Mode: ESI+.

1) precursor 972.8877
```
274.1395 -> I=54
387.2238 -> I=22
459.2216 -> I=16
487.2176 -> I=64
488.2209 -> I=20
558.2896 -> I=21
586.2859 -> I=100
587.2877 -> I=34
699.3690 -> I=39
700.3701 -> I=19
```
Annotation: Best ion formula, uncertain: C62H118NO6+. Some main peaks are unassigned, so the spectrum may be mixed. tR 6.7 min.

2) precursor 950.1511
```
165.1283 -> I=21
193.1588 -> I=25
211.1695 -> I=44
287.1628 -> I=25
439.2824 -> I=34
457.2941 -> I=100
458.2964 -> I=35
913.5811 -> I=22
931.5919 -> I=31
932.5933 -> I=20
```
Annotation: Low-mass fragments fit 165.1283 C11H17O+. No formula scored well. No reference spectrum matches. tR 10.7 min.

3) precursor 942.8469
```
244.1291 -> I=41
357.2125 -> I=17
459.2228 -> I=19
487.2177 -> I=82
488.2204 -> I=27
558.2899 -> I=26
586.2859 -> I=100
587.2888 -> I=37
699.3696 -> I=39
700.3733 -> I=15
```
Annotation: Best ion formula, uncertain: C60H112NO6+. Some main peaks are unassigned, so the spectrum may be mixed. tR 6.8 min.

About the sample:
Organism or sample type: Sorangium cellulosum
MS platform: maXis 4G
Preparation in this study: Culture extracts (pools of three biological replicates) and medium blank extracts; LC-MS on maXis 4G qTOF, auto-MS2 versus SPL-MS2 acquisition.
Extract: culture extract
Method: auto-MS2
Strain: So ceGT47
Medium: H medium
Data set: Sorangium cellulosum So ce38 and So ceGT47, various media, auto-MS2 and SPL-MS2
